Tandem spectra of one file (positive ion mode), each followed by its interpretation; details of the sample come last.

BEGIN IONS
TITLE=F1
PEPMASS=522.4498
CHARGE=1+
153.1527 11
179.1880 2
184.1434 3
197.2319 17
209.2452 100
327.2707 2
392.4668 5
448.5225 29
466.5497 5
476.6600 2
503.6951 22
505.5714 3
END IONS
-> Composition C32H60NO4+; not identified further. A better scan would help confirm this. Some main peaks are unassigned, so the spectrum may be mixed. Retention time: 3213 s.

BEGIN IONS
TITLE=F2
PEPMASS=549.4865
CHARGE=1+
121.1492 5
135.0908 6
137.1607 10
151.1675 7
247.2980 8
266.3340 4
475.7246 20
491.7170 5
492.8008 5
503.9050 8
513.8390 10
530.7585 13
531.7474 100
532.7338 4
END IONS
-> Composition C35H65O4+; not identified further. A better scan would help confirm this. Retention time: 3219 s.

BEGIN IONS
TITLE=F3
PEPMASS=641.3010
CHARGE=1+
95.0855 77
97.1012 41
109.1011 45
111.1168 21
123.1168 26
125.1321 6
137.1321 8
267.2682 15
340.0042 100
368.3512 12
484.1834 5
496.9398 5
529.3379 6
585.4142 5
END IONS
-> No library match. Formula: undetermined. Fragments with one fitting formula: 137.1321 C10H17+, 125.1321 C9H17+, 123.1168 C9H15+, 111.1168 C8H15+, 109.1011 C8H13+, 97.1012 C7H13+, 95.0855 C7H11+. Retention time: 3225 s.

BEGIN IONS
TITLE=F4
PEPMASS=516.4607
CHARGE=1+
90.0505 10
107.0338 11 C3H7O4+
117.0180 58 C4H5O4+
132.1375 11
135.0288 100 C4H7O5+
135.0803 13 C9H11O+
184.0717 28
193.1414 23
286.2432 10
316.1854 17
317.8300 10
455.4082 18 C28H55O4+ (C2H7NO lost)
470.9773 11
479.7612 12
END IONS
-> Ion formula probably C30H62NO5+. Estimated probability 0.80. Retention time: 3248 s.
Chance of each structure for C30H58O5 [M+NH4]+: bis(11-methyldodecyl) 2-hydroxybutanedioate, CC(C)CCCCCCCCCCOC(=O)CC(O)C(=O)OCCCCCCCCCCC(C)C (5%); tridecyl 2-(2-oxo-2-tridecoxyethoxy)acetate, CCCCCCCCCCCCCOC(=O)COCC(=O)OCCCCCCCCCCCCC (4%); ditridecyl 2-hydroxybutanedioate, CCCCCCCCCCCCCOC(=O)CC(O)C(=O)OCCCCCCCCCCCCC (3%); other (88%)

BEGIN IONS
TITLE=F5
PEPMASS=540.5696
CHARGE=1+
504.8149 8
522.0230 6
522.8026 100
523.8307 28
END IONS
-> Ion formula probably C35H74NO2+. Retention time: 3249 s.

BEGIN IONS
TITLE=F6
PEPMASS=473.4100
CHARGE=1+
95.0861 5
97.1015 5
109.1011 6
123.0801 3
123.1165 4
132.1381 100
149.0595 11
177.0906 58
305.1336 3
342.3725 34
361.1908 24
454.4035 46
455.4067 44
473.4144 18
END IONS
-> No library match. Formula: undetermined. Fragments with one fitting formula: 132.1381 C7H18NO+, 109.1011 C8H13+, 97.1015 C7H13+. Retention time: 3252 s.

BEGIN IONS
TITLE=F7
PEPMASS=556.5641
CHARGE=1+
268.2997 100 C18H38N+
296.3310 49 C20H42N+
380.4246 36 C26H54N+
412.4146 23 C26H54NO2+
426.4304 80 C27H56NO2+
440.4461 60 C28H58NO2+
454.4615 53 C29H60NO2+
468.4771 68 C30H62NO2+ (C5H12O lost)
482.4924 79 C31H64NO2+ (C4H10O lost)
496.5083 73 C32H66NO2+ (C3H8O lost)
510.5239 69 C33H68NO2+ (C2H6O lost)
524.5388 20 C34H70NO2+ (CH4O lost)
538.5547 29 C35H72NO2+ (H2O lost)
556.5658 28 C35H74NO3+ (precursor)
END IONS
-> Likely formula C35H73NO3 ([M+H]+, ion C35H74NO3+). Estimated probability 0.83. Retention time: 3267 s.

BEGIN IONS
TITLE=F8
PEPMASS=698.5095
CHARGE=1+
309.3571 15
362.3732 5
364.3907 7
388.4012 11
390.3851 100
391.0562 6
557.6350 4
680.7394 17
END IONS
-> Composition C39H73NO7P+; not identified further. A better scan would help confirm this. Estimated probability 0.98. Retention time: 3287 s.

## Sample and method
Organism: Homo sapiens
Mass spectrometer: LTQ Orbitrap Velos
Preparation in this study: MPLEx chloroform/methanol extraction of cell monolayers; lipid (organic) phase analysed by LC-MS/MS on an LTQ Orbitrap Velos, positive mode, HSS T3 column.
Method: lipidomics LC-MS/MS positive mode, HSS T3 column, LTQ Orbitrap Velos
Material: primary human airway epithelial cells
Time: 24 h
Treatment: mock infection
Dataset: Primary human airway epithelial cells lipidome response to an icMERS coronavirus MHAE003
